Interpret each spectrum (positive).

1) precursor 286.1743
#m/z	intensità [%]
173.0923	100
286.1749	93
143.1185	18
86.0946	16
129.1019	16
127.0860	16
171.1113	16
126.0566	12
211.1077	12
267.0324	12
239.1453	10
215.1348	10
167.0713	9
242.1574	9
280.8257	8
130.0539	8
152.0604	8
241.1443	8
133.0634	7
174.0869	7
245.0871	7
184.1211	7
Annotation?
Ion formula probably C13H24N3O4+. Confidence 0.58. Observed at 3.3 min.
Possible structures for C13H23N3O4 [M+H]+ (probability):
  Ile-Pro-Gly, CCC(C)C(N)C(=O)N1CCCC1C(=O)NCC(=O)O (21%)
  CC(C)CC(N)C(=O)NCC(=O)N1CCCC1C(=O)O (14%)
  Ile-Gly-Pro, CCC(C)C(N)C(=O)NCC(=O)N1CCCC1C(=O)O (9%)
  Leu-Pro-Gly, CC(C)CC(N)C(=O)N1CCCC1C(=O)NCC(=O)O (7%)
  something else (49%)
Assigned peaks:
  m/z 286.1749 C13H24N3O4+ (precursor)
  m/z 211.1077 C10H15N2O3+ (loss of C3H9NO)
  m/z 174.0869 C6H12N3O3+ (loss of C7H12O)
  m/z 173.0923 C7H13N2O3+ (loss of C6H11NO)
  m/z 171.1113 C8H15N2O2+ (loss of C5H9NO2)
  m/z 133.0634 C9H9O+ (loss of C4H15N3O3)
  m/z 129.1019 C6H13N2O+ (loss of C7H11NO3)
  m/z 127.0860 C6H11N2O+ (loss of C7H13NO3)
  m/z 86.0946 C5H12N+

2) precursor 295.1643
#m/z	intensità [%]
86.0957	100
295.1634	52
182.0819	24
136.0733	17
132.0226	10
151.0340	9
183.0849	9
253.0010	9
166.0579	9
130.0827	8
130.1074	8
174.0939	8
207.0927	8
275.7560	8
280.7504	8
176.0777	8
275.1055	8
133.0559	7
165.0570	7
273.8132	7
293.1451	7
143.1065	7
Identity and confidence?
Tentatively H-Leu-Tyr-OH, CC(C)CC(N)C(=O)NC(Cc1ccc(O)cc1)C(=O)O or a related isomer (C15H22N2O4, [M+H]+). Confidence 0.65. Observed at 3.3 min.
Possible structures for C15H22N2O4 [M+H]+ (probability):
  H-Leu-Tyr-OH, CC(C)CC(N)C(=O)NC(Cc1ccc(O)cc1)C(=O)O (32%)
  Ile-Tyr, CCC(C)C(N)C(=O)NC(Cc1ccc(O)cc1)C(=O)O (29%)
  something else (39%)
Assigned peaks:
  m/z 295.1634 C15H23N2O4+ (precursor)
  m/z 143.1065 C8H15O2+ (loss of C7H8N2O2)
  m/z 136.0733 C8H10NO+ (loss of C7H13NO3)
  m/z 86.0957 C5H12N+

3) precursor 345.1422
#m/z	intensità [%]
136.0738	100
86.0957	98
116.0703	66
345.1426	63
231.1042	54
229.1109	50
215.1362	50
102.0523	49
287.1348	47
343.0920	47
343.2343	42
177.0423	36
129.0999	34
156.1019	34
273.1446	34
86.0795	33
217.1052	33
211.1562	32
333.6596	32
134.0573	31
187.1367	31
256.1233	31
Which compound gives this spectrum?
Ion formula probably C18H21N2O5+. A better scan would help confirm this. Observed at 3.3 min.

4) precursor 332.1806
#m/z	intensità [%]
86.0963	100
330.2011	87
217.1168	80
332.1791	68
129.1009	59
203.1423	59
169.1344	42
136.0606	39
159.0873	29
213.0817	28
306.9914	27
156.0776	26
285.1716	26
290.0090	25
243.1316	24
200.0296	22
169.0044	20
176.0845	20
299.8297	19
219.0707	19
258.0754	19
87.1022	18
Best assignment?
Losses from the precursor: C8H13NO5 to 129.1009. By mass alone: 86.0963 C5H12N+. No confident formula. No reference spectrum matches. Observed at 3.3 min.

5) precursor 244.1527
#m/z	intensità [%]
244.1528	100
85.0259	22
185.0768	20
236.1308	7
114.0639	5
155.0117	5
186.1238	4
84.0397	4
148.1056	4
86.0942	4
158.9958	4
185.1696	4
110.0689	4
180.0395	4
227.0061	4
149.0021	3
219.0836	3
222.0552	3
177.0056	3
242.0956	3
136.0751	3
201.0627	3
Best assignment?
Ion formula probably C12H22NO4+. A better scan would help confirm this. Observed at 3.3 min.

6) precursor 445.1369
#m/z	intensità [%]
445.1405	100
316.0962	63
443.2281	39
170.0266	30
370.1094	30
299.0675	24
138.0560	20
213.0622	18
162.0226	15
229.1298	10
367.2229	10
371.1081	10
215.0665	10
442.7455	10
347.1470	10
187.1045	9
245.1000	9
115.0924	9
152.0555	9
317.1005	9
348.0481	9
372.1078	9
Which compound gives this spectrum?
Losses from the precursor: C5H7NO3 to 316.0962. No confident formula. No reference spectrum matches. Observed at 3.3 min.

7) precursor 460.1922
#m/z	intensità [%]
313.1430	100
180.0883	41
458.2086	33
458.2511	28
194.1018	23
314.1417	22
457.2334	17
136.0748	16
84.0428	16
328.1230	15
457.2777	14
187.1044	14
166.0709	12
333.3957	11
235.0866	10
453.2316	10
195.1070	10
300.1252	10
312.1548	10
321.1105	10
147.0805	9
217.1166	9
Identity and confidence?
[M+H]+ of C20H25N7O6; best candidate, uncertain: 5-methyltetrahydrofolic acid, CN1c2c(nc(N)[nH]c2=O)NCC1CNc1ccc(C(=O)NC(CCC(=O)O)C(=O)O)cc1. Confidence 0.58. Observed at 3.3 min.
Possible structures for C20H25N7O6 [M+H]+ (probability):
  5-methyltetrahydrofolic acid, CN1c2c(nc(N)[nH]c2=O)NCC1CNc1ccc(C(=O)NC(CCC(=O)O)C(=O)O)cc1 (58%)
  Nc1nc2c(c(=O)[nH]1)NC(CCNc1ccc(C(=O)NC(CCC(=O)O)C(=O)O)cc1)CN2 (12%)
  something else (30%)
Assigned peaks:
  m/z 328.1230 C12H18N5O6+ (loss of C8H8N2)
  m/z 314.1417 C12H20N5O5+ (loss of C8H6N2O)
  m/z 235.0866 C15H11N2O+
  m/z 147.0805 C10H11O+
  m/z 136.0748 C8H10NO+
  m/z 84.0428 C4H6NO+

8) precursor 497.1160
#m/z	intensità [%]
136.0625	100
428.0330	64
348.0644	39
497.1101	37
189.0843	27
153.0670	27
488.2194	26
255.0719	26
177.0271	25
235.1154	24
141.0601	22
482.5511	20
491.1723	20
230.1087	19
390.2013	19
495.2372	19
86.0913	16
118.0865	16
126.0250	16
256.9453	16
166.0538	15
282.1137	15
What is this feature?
By mass alone: 118.0865 C5H12NO2+. No confident formula. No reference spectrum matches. Observed at 3.3 min.

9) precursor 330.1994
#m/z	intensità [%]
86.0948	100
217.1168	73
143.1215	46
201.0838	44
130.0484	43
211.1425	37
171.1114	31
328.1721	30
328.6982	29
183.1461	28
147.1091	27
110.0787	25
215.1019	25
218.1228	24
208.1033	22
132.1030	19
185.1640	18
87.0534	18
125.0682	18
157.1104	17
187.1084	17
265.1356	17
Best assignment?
By mass alone: 87.0534 C3H7N2O+, 86.0948 C5H12N+. No confident formula. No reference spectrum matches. Observed at 3.3 min.

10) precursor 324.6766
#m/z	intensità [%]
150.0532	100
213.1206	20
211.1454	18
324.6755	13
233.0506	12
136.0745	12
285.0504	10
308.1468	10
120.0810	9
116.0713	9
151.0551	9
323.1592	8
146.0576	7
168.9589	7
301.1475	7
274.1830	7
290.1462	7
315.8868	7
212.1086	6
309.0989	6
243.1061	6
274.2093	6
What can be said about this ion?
By mass alone: 120.0810 C8H10N+, 116.0713 C5H10NO2+. No confident formula. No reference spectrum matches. Observed at 3.3 min.

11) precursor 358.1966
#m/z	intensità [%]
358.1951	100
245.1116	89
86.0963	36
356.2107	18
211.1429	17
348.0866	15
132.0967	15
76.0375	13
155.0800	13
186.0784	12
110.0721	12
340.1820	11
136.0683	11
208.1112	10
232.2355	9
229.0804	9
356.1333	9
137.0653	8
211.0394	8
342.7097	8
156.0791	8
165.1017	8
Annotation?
Ion formula probably C16H28N3O6+. Confidence 0.59. Observed at 3.3 min.
Possible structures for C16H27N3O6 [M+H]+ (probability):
  Leu-Pro-Glu, CC(C)CC(N)C(=O)N1CCCC1C(=O)NC(CCC(=O)O)C(=O)O (15%)
  Ile-Pro-Glu, CCC(C)C(N)C(=O)N1CCCC1C(=O)NC(CCC(=O)O)C(=O)O (9%)
  CCC(C)C(N)C(=O)N1CCCC1C(=O)NC(C(=O)O)C(C)C(=O)O (in silico) (3%)
  something else (73%)
Assigned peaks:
  m/z 358.1951 C16H28N3O6+ (precursor)
  m/z 340.1820 C16H26N3O5+ (loss of H2O)
  m/z 245.1116 C10H17N2O5+ (loss of C6H11NO)
  m/z 229.0804 C9H13N2O5+ (loss of C7H15NO)
  m/z 211.1429 C11H19N2O2+ (loss of C5H9NO4)
  m/z 208.1112 C15H14N+ (loss of CH14N2O6)
  m/z 165.1017 C9H13N2O+ (loss of C7H15NO5)
  m/z 156.0791 C11H10N+
  m/z 155.0800 C7H11N2O2+
  m/z 86.0963 C5H12N+
  m/z 76.0375 C2H6NO2+

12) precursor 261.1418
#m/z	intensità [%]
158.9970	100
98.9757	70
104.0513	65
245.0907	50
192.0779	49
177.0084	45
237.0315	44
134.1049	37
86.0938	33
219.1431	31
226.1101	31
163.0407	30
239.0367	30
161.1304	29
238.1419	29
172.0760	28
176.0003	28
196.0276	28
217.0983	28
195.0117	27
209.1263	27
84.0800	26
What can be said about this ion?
Ion formula probably C11H21N2O5+. A better scan would help confirm this. Some main peaks are unassigned, so the spectrum may be mixed. Observed at 3.3 min.

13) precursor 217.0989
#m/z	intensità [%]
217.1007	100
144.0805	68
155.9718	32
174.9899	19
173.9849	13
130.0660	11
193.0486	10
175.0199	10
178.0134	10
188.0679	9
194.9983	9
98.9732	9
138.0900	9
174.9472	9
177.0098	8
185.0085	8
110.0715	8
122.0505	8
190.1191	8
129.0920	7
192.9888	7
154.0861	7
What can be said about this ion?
By mass alone: 144.0805 C10H10N+. No confident formula. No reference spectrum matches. Observed at 3.3 min.

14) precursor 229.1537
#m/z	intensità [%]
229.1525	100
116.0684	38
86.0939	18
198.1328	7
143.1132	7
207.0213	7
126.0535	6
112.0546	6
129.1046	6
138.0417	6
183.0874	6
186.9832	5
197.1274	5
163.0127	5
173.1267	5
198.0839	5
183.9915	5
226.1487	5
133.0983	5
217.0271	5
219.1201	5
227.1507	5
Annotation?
Ion formula C11H21N2O3+; adduct and structure open. A better scan would help confirm this. Observed at 3.4 min.

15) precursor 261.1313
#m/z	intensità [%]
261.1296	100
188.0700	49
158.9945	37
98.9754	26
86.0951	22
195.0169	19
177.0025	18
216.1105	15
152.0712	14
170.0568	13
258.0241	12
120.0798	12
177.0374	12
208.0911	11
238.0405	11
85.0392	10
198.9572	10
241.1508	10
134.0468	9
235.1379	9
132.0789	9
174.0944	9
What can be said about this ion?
Losses from the precursor: CH3NO to 216.1105. By mass alone: 120.0798 C8H10N+, 86.0951 C5H12N+, 85.0392 C3H5N2O+. No confident formula. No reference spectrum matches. Observed at 3.4 min.

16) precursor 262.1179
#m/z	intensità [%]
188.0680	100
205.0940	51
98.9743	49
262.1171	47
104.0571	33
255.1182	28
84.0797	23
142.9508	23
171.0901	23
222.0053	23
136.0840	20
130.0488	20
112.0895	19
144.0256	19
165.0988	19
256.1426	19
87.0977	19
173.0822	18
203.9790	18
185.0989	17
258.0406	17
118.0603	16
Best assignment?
Tentatively Glycyl-tryptophan, NCC(=O)NC(Cc1c[nH]c2ccccc12)C(=O)O or a related isomer (C13H15N3O3, [M+H]+). Observed at 3.4 min.

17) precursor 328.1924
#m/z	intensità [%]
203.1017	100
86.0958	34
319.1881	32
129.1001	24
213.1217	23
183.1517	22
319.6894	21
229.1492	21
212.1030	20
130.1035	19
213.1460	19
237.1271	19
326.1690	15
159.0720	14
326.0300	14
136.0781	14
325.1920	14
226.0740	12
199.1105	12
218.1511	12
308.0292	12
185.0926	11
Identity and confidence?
Losses from the precursor: C3H9NO2 to 237.1271. By mass alone: 86.0958 C5H12N+. No confident formula. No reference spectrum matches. Observed at 3.5 min.

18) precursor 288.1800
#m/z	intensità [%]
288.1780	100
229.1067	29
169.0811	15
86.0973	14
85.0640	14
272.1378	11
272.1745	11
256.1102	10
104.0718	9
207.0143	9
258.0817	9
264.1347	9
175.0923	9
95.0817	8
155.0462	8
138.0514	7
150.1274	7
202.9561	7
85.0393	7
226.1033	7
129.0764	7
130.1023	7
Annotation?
Ion formula probably C14H26NO5+. The call may need more than this one scan. Observed at 3.5 min.

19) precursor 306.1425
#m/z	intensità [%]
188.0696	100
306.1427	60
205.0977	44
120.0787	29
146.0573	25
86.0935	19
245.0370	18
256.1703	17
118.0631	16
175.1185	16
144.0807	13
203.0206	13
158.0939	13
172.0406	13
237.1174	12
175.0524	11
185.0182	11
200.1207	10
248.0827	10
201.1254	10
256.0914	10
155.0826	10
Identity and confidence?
By mass alone: 144.0807 C10H10N+. No confident formula. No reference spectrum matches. Observed at 3.5 min.

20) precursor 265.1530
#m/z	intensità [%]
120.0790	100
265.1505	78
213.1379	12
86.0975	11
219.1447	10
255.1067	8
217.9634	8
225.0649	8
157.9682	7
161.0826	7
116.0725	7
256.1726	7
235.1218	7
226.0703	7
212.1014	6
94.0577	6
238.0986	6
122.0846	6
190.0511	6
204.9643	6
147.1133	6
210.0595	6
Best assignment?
Ion formula probably C14H21N2O3+. Confidence 0.62. Observed at 3.5 min.
Assigned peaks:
  m/z 265.1505 C14H21N2O3+ (precursor)
  m/z 147.1133 C6H15N2O2+ (loss of C8H6O)
  m/z 120.0790 C8H10N+ (loss of C6H11NO3)

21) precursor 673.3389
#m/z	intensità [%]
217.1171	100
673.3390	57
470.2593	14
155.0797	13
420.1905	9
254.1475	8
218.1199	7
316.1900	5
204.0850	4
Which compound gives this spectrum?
Likely formula C29H48N6O12 ([M+H]+, ion C29H49N6O12+). Confidence 0.86. Observed at 3.5 min.
Possible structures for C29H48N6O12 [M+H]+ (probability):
  CC(=O)NC1C(OC(C)C(NC(=O)C2CCCN2C(=O)C(NC(=O)C2CCCN2C(=O)CN)C(C)C)C(=O)O)OC(CO)C(O)C1O (in silico) (15%)
  something else (85%)
Assigned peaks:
  m/z 673.3390 C29H49N6O12+ (precursor)
  m/z 470.2593 C21H36N5O7+
  m/z 420.1905 C12H30N5O11+
  m/z 316.1900 C19H26NO3+
  m/z 254.1475 C12H20N3O3+
  m/z 155.0797 C7H11N2O2+

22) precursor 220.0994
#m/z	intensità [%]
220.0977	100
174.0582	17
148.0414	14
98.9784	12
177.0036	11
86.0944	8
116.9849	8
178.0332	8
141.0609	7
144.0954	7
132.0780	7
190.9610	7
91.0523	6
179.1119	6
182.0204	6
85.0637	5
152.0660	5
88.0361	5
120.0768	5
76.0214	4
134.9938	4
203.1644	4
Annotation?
Losses from the precursor: C2H6O to 174.0582. By mass alone: 86.0944 C5H12N+. No confident formula. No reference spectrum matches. Observed at 3.5 min.

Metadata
Sample origin: Mus musculus
Mass spectrometer: Bruker impact HD (Q-TOF)
Study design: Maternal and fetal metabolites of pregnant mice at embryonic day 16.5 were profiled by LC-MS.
Sample metadata: time: embryonic day 16.5
Title: Maternal and fetal metabolites GF/SPF E16.5 (mouse)
Repository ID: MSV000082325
